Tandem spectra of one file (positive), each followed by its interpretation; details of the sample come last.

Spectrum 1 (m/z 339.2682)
95.0858, 100.0 "C7H11+"
97.1014, 99.5 "C7H13+"
321.2580, 70.2 "C24H33+ (loss of H2O)"
83.0858, 58.4 "C6H11+"
121.1022, 55.9 "C9H13+"
109.1021, 51.6 "C8H13+"
107.0858, 49.3 "C8H11+"
81.0706, 47.0 "C6H9+"
93.0707, 44.8 "C7H9+"
135.1171, 44.4 "C10H15+"
Which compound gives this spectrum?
Tentative composition C24H35O+. Eluted at 644 s.

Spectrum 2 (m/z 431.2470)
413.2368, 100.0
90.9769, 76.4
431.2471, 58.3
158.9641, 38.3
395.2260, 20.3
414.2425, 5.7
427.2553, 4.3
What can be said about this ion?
Mass differences fit H2O to 413.2368, 2 H2O to 395.2260. Eluted at 644 s.

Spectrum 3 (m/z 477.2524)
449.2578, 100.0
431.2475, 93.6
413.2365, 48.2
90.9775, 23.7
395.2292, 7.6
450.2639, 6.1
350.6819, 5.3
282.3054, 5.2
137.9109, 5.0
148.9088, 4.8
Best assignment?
Mass differences fit CO to 449.2578, CH2O2 to 431.2475, CH2O2 + H2O to 413.2365. Ranked ion formulas (unconfirmed): C23H41O8S+, score 0.09. Eluted at 645 s.

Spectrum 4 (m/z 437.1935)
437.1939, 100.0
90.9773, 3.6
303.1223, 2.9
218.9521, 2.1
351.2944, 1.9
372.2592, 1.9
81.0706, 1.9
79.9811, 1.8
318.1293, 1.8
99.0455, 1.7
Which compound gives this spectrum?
Tentative composition C24H30NaO6+. This scan alone may not settle the call. Eluted at 646 s.

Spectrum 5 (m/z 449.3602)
449.3605, 100.0 "C26H50NaO4+ precursor"
309.2038, 35.5 "C16H30NaO4+ (loss of C10H20)"
368.3526, 3.6
310.2072, 3.4
90.9767, 3.3
Which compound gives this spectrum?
Ion C26H50NaO4+, likely [M+Na]+ of C26H50O4; structure open. This scan alone may not settle the call. Eluted at 647 s.
Possible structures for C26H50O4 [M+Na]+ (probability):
  bis(8-methylnonyl) hexanedioate, CC(C)CCCCCCCOC(=O)CCCCC(=O)OCCCCCCCC(C)C (8%)
  didecyl hexanedioate, CCCCCCCCCCOC(=O)CCCCC(=O)OCCCCCCCCCC (4%)
  bis(2-propylheptyl) hexanedioate, CCCCCC(CCC)COC(=O)CCCCC(=O)OCC(CCC)CCCCC (3%)
  not listed (85%)

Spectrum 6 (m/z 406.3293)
360.3239, 100.0 "C22H43NNaO+ (loss of CH2O2)"
361.3271, 11.9
406.3335, 7.8 "C23H45NNaO3+ precursor"
188.0142, 4.3
Best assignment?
Tentative composition C23H45NNaO3+. This scan alone may not settle the call. Eluted at 647 s.
Possible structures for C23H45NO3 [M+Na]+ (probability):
  Serinolamide A, CCCCCCCCCCCCCC=CCCC(=O)N(C)C(CO)COC (21%)
  11-(dodecanoylamino)undecanoic acid, CCCCCCCCCCCC(=O)NCCCCCCCCCCC(=O)O (3%)
  not listed (76%)

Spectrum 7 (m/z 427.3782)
111.0443, 100.0 "C6H7O2+"
101.0599, 85.2 "C5H9O2+"
129.0548, 83.9 "C6H9O3+"
147.0653, 24.0 "C6H11O4+"
85.1014, 7.8 "C6H13+"
143.0705, 5.9 "C7H11O3+"
83.0499, 4.5 "C5H7O+"
Which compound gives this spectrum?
Ion C26H51O4+, likely [M+H]+ of C26H50O4; structure open. Class: Fatty Acyls. Eluted at 648 s.
Possible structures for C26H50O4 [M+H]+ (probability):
  bis(8-methylnonyl) hexanedioate, CC(C)CCCCCCCOC(=O)CCCCC(=O)OCCCCCCCC(C)C (21%)
  didecyl hexanedioate, CCCCCCCCCCOC(=O)CCCCC(=O)OCCCCCCCCCC (8%)
  bis(5-methyl-2-propan-2-ylhexyl) hexanedioate, CC(C)CCC(COC(=O)CCCCC(=O)OCC(CCC(C)C)C(C)C)C(C)C (3%)
  not listed (68%)

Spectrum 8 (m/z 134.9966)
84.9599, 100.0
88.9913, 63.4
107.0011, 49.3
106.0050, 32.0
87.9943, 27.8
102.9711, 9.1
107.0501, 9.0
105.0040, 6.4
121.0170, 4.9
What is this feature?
Probably not a sample metabolite as such: calcium adduct ion, CaC2H7O4+. Eluted at 648 s.

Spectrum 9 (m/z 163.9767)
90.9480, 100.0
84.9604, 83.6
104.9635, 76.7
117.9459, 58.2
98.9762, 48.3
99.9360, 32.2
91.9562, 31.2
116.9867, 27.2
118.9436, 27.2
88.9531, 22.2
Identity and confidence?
Likely inorganic or metal-containing ion. Eluted at 649 s.

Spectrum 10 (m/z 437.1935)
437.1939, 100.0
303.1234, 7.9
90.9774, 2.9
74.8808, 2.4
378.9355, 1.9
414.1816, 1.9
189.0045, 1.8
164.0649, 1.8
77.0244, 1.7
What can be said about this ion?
Tentative composition C24H30NaO6+. Eluted at 650 s.

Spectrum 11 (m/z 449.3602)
449.3604, 100.0 "C26H50NaO4+ precursor"
309.2039, 31.3 "C16H30NaO4+ (loss of C10H20)"
90.9774, 4.5
310.2110, 1.4
Which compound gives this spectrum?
Ion C26H50NaO4+, likely [M+Na]+ of C26H50O4; structure open. This scan alone may not settle the call. Eluted at 651 s.
Possible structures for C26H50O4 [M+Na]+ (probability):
  bis(8-methylnonyl) hexanedioate, CC(C)CCCCCCCOC(=O)CCCCC(=O)OCCCCCCCC(C)C (8%)
  didecyl hexanedioate, CCCCCCCCCCOC(=O)CCCCC(=O)OCCCCCCCCCC (4%)
  bis(2-propylheptyl) hexanedioate, CCCCCC(CCC)COC(=O)CCCCC(=O)OCC(CCC)CCCCC (3%)
  not listed (85%)

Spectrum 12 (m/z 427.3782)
111.0443, 100.0 "C6H7O2+"
129.0548, 81.4 "C6H9O3+"
101.0599, 80.3 "C5H9O2+"
147.0653, 23.4 "C6H11O4+"
85.1020, 6.1 "C6H13+"
83.0499, 6.0 "C5H7O+"
143.0715, 4.6 "C7H11O3+"
What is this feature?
Ion C26H51O4+, likely [M+H]+ of C26H50O4; structure open. Class: Fatty Acyls. Eluted at 651 s.
Possible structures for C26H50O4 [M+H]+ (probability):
  bis(8-methylnonyl) hexanedioate, CC(C)CCCCCCCOC(=O)CCCCC(=O)OCCCCCCCC(C)C (21%)
  didecyl hexanedioate, CCCCCCCCCCOC(=O)CCCCC(=O)OCCCCCCCCCC (8%)
  bis(5-methyl-2-propan-2-ylhexyl) hexanedioate, CC(C)CCC(COC(=O)CCCCC(=O)OCC(CCC(C)C)C(C)C)C(C)C (3%)
  not listed (68%)

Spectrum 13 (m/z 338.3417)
97.1014, 100.0 "C7H13+"
95.0857, 77.1 "C7H11+"
83.0858, 69.0 "C6H11+"
109.1015, 48.1 "C8H13+"
135.1171, 46.2 "C10H15+"
121.1013, 45.7 "C9H13+"
107.0858, 42.1 "C8H11+"
93.0702, 41.2 "C7H9+"
97.0657, 40.0 "C6H9O+"
81.0702, 38.5 "C6H9+"
Annotation?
Ion C22H44NO+, likely [M+H]+ of C22H43NO; structure open. Class: Fatty Acyls. Eluted at 652 s.

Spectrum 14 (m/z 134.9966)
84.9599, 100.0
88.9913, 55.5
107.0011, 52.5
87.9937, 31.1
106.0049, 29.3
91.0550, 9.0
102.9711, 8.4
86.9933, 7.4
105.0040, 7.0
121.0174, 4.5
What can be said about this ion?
Probably not a sample metabolite as such: calcium adduct ion, CaC2H7O4+. Eluted at 653 s.

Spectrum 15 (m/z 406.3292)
360.3237, 100.0 "C22H43NNaO+ (loss of CH2O2)"
406.3311, 20.6 "C23H45NNaO3+ precursor"
159.9823, 10.7
341.1927, 10.3
74.9687, 10.0
111.0077, 9.7
145.9507, 9.5
205.8678, 8.6
355.7335, 8.4
What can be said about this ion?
Tentative composition C23H45NNaO3+. This scan alone may not settle the call. Eluted at 655 s.
Possible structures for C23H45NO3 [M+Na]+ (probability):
  Serinolamide A, CCCCCCCCCCCCCC=CCCC(=O)N(C)C(CO)COC (13%)
  not listed (87%)

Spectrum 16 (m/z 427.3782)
111.0443, 100.0 "C6H7O2+"
101.0599, 82.3 "C5H9O2+"
129.0548, 78.5 "C6H9O3+"
147.0653, 24.2 "C6H11O4+"
90.9774, 8.8
85.1019, 7.2 "C6H13+"
83.0498, 7.1 "C5H7O+"
143.0714, 6.6 "C7H11O3+"
Identity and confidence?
Ion C26H51O4+, likely [M+H]+ of C26H50O4; structure open. Class: Fatty Acyls. Eluted at 655 s.
Possible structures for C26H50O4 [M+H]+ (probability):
  bis(8-methylnonyl) hexanedioate, CC(C)CCCCCCCOC(=O)CCCCC(=O)OCCCCCCCC(C)C (21%)
  didecyl hexanedioate, CCCCCCCCCCOC(=O)CCCCC(=O)OCCCCCCCCCC (8%)
  bis(5-methyl-2-propan-2-ylhexyl) hexanedioate, CC(C)CCC(COC(=O)CCCCC(=O)OCC(CCC(C)C)C(C)C)C(C)C (3%)
  not listed (68%)

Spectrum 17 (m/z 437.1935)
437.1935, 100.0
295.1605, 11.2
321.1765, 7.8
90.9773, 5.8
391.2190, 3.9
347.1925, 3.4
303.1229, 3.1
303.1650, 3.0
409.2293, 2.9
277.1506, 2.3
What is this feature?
Tentative composition C24H30NaO6+. This scan alone may not settle the call. Eluted at 655 s.

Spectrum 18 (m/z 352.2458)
90.9774, 100.0
194.1165, 84.2 "C9H17NNaO2+ (loss of C9H18O2)"
81.0190, 67.9 "CH5O4+"
95.0861, 38.8 "C7H11+"
150.0898, 35.5 "C7H13NNaO+"
94.0270, 28.5 "C3H5NNaO+"
80.9485, 22.2
175.0443, 21.9
289.1426, 20.6
330.3004, 19.3
Identity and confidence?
Ion C18H35NNaO4+, likely [M+Na]+ of C18H35NO4; structure open. This scan alone may not settle the call. Eluted at 656 s.
Possible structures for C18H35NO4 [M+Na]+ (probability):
  CCCCCCCCC1OOC(CCCCCCCC(N)=O)O1 (in silico) (14%)
  not listed (86%)

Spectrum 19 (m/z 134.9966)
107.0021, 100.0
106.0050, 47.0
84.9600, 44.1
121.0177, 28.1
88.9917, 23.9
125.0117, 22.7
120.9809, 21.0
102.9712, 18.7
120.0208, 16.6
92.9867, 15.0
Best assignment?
Probably not a sample metabolite as such: calcium adduct ion, CaC2H7O4+. Eluted at 657 s.

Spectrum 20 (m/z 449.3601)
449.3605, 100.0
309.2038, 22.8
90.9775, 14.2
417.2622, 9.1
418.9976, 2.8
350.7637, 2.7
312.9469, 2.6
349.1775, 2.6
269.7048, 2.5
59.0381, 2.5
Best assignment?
Composition C26H50NaO4+; not identified further. This scan alone may not settle the call. Eluted at 658 s.

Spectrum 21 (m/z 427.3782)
111.0443, 100.0 "C6H7O2+"
101.0606, 89.0 "C5H9O2+"
129.0548, 85.2 "C6H9O3+"
147.0664, 25.6 "C6H11O4+"
85.1019, 10.2 "C6H13+"
143.0709, 4.2 "C7H11O3+"
83.0499, 4.1 "C5H7O+"
Which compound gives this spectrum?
Ion C26H51O4+, likely [M+H]+ of C26H50O4; structure open. Class: Fatty Acyls. Eluted at 659 s.
Possible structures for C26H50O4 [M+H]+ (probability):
  bis(8-methylnonyl) hexanedioate, CC(C)CCCCCCCOC(=O)CCCCC(=O)OCCCCCCCC(C)C (21%)
  didecyl hexanedioate, CCCCCCCCCCOC(=O)CCCCC(=O)OCCCCCCCCCC (8%)
  bis(5-methyl-2-propan-2-ylhexyl) hexanedioate, CC(C)CCC(COC(=O)CCCCC(=O)OCC(CCC(C)C)C(C)C)C(C)C (3%)
  not listed (68%)

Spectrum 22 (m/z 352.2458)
194.1153, 100.0 "C9H17NNaO2+ (loss of C9H18O2)"
94.0272, 67.4 "C3H5NNaO+"
81.0193, 61.2 "CH5O4+"
150.0891, 54.4 "C7H13NNaO+"
108.0423, 24.3 "C4H7NNaO+"
136.0744, 15.3 "C6H11NNaO+"
122.0587, 15.1 "C5H9NNaO+"
165.1136, 5.2
123.0665, 4.7 "C4H11O4+"
95.0348, 4.6 "C2H7O4+"
Best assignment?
Ion C18H35NNaO4+, likely [M+Na]+ of C18H35NO4; structure open. Eluted at 660 s.
Possible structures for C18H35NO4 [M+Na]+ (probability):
  CCCCCCCCC1OOC(CCCCCCCC(N)=O)O1 (in silico) (19%)
  not listed (81%)

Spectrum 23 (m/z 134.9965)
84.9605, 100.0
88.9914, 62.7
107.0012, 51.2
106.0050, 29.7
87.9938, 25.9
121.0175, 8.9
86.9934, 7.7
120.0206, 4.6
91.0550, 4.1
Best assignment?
Probably not a sample metabolite as such: calcium adduct ion, CaC2H7O4+. Eluted at 661 s.

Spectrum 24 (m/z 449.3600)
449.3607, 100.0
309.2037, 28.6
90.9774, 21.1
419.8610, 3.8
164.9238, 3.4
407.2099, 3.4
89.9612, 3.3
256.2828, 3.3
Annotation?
Composition C26H50NaO4+; not identified further. This scan alone may not settle the call. Eluted at 662 s.

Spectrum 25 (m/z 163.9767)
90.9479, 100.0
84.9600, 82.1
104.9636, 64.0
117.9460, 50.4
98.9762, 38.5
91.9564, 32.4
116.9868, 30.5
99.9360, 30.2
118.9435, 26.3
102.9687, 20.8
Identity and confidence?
Likely inorganic or metal-containing ion. Eluted at 662 s.

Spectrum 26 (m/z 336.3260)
95.0858, 100.0 "C7H11+"
109.1014, 68.0 "C8H13+"
81.0706, 53.3 "C6H9+"
97.1014, 50.1 "C7H13+"
83.0858, 35.8 "C6H11+"
121.1014, 35.1 "C9H13+"
123.1171, 32.3 "C9H15+"
107.0857, 28.7 "C8H11+"
133.1013, 23.0 "C10H13+"
93.0701, 22.5 "C7H9+"
Identity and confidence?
Tentatively the lipid FA 22:2 amide (C22H41NO, [M+H]+). Eluted at 664 s.

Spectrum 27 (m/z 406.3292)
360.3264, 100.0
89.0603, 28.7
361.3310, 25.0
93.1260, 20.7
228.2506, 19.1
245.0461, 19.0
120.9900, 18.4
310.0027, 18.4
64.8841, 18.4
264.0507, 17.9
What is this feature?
Tentative composition C23H45NNaO3+. This scan alone may not settle the call. Eluted at 664 s.

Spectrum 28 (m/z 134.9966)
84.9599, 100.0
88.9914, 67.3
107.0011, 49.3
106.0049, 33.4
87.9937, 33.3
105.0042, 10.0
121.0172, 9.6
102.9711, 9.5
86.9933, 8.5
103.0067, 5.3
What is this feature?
Probably not a sample metabolite as such: calcium adduct ion, CaC2H7O4+. Eluted at 665 s.

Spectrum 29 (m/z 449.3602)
449.3609, 100.0 "C26H50NaO4+ precursor"
309.2037, 26.3 "C16H30NaO4+ (loss of C10H20)"
90.9774, 10.6
76.0387, 2.6
436.9409, 2.5
What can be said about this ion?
Ion C26H50NaO4+, likely [M+Na]+ of C26H50O4; structure open. Class: Fatty Acyls. This scan alone may not settle the call. Eluted at 666 s.
Possible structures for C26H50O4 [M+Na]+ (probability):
  bis(8-methylnonyl) hexanedioate, CC(C)CCCCCCCOC(=O)CCCCC(=O)OCCCCCCCC(C)C (22%)
  bis(2-propylheptyl) hexanedioate, CCCCCC(CCC)COC(=O)CCCCC(=O)OCC(CCC)CCCCC (12%)
  bis(2-ethyloctyl) hexanedioate, CCCCCCC(CC)COC(=O)CCCCC(=O)OCC(CC)CCCCCC (4%)
  bis(5-methyl-2-propan-2-ylhexyl) hexanedioate, CC(C)CCC(COC(=O)CCCCC(=O)OCC(CCC(C)C)C(C)C)C(C)C (4%)
  not listed (58%)

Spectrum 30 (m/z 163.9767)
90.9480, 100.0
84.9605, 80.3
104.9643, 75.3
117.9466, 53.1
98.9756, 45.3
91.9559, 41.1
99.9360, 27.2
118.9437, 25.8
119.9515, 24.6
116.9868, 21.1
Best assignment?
Likely inorganic or metal-containing ion. Eluted at 668 s.

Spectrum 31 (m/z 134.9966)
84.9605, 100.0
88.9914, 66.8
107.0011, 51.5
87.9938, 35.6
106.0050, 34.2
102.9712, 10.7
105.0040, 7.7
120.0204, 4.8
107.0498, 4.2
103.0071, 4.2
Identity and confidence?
Probably not a sample metabolite as such: calcium adduct ion, CaC2H7O4+. Eluted at 669 s.

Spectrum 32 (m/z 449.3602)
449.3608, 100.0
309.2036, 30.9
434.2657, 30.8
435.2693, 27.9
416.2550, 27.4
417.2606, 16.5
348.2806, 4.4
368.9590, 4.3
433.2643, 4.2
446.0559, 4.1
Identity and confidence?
Composition C26H50NaO4+; not identified further. This scan alone may not settle the call. Eluted at 673 s.

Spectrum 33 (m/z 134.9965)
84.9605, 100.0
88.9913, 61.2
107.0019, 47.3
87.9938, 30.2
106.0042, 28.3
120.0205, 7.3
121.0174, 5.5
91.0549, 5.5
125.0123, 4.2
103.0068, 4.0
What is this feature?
Probably not a sample metabolite as such: calcium adduct ion, CaC2H7O4+. Eluted at 673 s.

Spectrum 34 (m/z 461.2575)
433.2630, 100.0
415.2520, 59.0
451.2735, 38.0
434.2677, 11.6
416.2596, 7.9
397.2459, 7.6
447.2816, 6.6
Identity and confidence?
Mass differences fit CO to 433.2630, CH2O2 to 415.2520. Eluted at 675 s.

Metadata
Acquired on: Thermo Fusion
This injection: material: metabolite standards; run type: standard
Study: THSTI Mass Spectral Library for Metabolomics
